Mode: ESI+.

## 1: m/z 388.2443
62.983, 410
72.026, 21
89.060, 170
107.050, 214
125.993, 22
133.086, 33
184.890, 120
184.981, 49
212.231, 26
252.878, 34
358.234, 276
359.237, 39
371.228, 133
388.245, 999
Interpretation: Low-mass fragments fit 133.086 C6H13O3+, 107.050 C7H7O+, 89.060 C4H9O2+. Commonly read as 89.060 (polyethylene glycol unit), though other structures fit. Retention 1429 s.

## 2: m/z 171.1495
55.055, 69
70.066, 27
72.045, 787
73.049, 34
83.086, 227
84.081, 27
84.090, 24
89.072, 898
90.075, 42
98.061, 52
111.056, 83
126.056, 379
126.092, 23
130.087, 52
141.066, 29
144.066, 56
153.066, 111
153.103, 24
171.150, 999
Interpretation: Tentatively 3-Cyclohexyl-1,1-dimethylurea, CN(C)C(=O)NC1CCCCC1 or a related isomer (C9H18N2O, [M+H]+). Retention 1467 s.
Chance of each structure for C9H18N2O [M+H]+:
- 3-Cyclohexyl-1,1-dimethylurea, CN(C)C(=O)NC1CCCCC1: 0.26
- not listed: 0.74
Peak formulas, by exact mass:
- 55.055: C4H7+
- 72.045: C3H6NO+ (loss of C6H13N)
- 83.086: C6H11+ (loss of C3H8N2O)
- 89.072: C3H9N2O+ (loss of C6H10)
- 98.061: C5H8NO+ (loss of C4H11N)
- 171.150: precursor

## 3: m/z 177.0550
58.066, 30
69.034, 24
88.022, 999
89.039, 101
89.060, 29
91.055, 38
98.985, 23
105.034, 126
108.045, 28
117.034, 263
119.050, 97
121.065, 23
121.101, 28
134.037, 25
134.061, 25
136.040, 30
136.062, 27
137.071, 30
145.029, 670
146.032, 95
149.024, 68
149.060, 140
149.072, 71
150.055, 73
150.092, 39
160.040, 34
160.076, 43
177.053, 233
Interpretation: Ion C10H9O3+, likely [M+H]+ of C10H8O3; structure open. Retention 1460 s.
Peak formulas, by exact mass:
- 89.039: C7H5+ (loss of C3H4O3)
- 105.034: C7H5O+ (loss of C3H4O2)
- 117.034: C8H5O+ (loss of C2H4O2)
- 119.050: C8H7O+ (loss of C2H2O2)
- 145.029: C9H5O2+ (loss of CH4O)
- 149.024: C8H5O3+ (loss of C2H4)
- 149.060: C9H9O2+ (loss of CO)

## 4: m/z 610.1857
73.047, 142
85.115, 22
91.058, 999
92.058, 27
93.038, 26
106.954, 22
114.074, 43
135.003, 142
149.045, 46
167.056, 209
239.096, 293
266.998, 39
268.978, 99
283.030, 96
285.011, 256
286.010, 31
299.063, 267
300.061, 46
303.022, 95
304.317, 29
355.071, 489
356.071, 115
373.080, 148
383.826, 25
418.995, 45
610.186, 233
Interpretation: Reads as siloxane background ion. Retention 1440 s.

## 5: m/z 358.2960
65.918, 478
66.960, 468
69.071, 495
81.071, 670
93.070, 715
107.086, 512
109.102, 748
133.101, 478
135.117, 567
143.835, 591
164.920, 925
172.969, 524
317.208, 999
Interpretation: Tentative composition C20H40NO4+. Retention 1365 s.
Peak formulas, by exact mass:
- 69.071: C5H9+
- 81.071: C6H9+
- 93.070: C7H9+
- 107.086: C8H11+
- 109.102: C8H13+
- 133.101: C10H13+
- 135.117: C10H15+

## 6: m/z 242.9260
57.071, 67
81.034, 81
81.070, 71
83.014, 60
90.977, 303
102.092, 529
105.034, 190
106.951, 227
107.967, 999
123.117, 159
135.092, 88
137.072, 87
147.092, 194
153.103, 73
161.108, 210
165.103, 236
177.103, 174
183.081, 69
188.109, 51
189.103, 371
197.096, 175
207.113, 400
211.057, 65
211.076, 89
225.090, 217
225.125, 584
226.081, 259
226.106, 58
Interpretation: No confident match or formula. Retention 1347 s.

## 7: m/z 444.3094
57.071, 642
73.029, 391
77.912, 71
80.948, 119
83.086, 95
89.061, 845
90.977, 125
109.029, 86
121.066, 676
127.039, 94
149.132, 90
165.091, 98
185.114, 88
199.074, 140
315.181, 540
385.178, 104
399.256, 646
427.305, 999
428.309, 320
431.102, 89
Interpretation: Low-mass fragments fit 127.039 C6H7O3+, 121.066 C8H9O+, 109.029 C6H5O2+, 89.061 C4H9O2+, 83.086 C6H11+, 73.029 C3H5O2+. Commonly read as 89.061 (polyethylene glycol unit), though other structures fit. Retention 1390 s.

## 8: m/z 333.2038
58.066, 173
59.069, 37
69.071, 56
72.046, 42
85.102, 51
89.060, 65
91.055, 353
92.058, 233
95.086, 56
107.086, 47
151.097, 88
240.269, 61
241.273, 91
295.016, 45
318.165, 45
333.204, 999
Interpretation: Tentative composition C18H30NaO4+. This spectrum alone may not be enough to confirm it. Retention 1408 s.

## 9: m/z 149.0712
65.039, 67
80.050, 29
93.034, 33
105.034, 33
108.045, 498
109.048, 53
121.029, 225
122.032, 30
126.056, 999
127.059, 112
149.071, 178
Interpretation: Tentative composition C8H9N2O+. Retention 1403 s.

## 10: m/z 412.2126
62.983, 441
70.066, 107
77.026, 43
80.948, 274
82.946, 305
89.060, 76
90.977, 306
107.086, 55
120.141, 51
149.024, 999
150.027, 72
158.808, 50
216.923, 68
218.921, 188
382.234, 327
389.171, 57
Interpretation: Low-mass fragments fit 149.024 C8H5O3+, 107.086 C8H11+, 89.060 C4H9O2+, 70.066 C4H8N+. Commonly read as 149.024 (phthalate), though other structures fit. Retention 1399 s.

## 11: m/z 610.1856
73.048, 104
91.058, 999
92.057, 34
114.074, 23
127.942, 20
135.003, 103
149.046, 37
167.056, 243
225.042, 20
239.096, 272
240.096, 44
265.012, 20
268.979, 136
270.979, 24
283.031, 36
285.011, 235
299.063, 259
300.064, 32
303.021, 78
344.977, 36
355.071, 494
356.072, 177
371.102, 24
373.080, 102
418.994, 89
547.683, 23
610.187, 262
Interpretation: Reads as siloxane background ion. Retention 1488 s.

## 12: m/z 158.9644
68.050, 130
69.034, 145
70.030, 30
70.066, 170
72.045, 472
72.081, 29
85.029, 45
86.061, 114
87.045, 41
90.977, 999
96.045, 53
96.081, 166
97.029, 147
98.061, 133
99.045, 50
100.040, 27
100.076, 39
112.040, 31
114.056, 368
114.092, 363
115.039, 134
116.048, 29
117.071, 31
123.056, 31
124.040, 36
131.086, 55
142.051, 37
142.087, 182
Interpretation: No confident match or formula. Retention 1385 s.

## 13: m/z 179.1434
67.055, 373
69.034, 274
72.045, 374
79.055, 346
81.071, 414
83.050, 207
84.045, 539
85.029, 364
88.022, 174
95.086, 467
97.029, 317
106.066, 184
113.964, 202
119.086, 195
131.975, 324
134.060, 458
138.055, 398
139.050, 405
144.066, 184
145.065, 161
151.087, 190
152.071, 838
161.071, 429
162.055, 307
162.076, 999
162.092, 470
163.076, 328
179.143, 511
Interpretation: Ion formula C12H19O+; adduct and structure open. Retention 1382 s.

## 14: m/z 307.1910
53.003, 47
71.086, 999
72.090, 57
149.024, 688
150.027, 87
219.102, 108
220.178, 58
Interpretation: Ion C18H27O4+, likely [M+H]+ of C18H26O4; structure open. Class: Benzene and substituted derivatives. Retention 1472 s.
Chance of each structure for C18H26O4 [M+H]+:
- Diisopentyl phthalate, CC(C)CCOC(=O)c1ccccc1C(=O)OCCC(C)C: 0.08
- Dipentyl phthalate, CCCCCOC(=O)c1ccccc1C(=O)OCCCCC: 0.06
- not listed: 0.86
Peak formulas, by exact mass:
- 53.003: C3HO+
- 71.086: C5H11+
- 149.024: C8H5O3+
- 219.102: C13H15O3+ (loss of C5H12O)

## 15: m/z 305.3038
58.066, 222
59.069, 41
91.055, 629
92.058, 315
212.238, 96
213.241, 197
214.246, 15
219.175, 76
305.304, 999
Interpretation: Benzododecinium, CCCCCCCCCCCC[N+](C)(C)Cc1ccccc1 or a close isomer (C21H38N, [M]+). What was isolated is the M+1 isotope of that ion. Retention 1346 s.

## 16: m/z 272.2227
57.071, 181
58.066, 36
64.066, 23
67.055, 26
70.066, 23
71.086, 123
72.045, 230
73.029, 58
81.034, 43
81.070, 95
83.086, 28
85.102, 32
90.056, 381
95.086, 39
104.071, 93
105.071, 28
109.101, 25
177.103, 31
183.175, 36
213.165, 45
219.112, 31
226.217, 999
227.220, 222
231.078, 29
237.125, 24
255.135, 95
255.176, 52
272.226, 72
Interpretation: Ion C15H30NO3+, likely [M+H]+ of C15H29NO3; structure open. Retention 1366 s.
Peak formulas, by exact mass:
- 57.071: C4H9+
- 71.086: C5H11+
- 72.045: C3H6NO+
- 73.029: C3H5O2+
- 81.034: C5H5O+
- 81.070: C6H9+
- 90.056: C3H8NO2+
- 104.071: C4H10NO2+
- 226.217: C14H28NO+ (loss of CH2O2)
- 272.226: precursor

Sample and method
Organism or sample type: Cyrtopodium glutiniferum
Acquired on: Q Exactive Plus
Preparation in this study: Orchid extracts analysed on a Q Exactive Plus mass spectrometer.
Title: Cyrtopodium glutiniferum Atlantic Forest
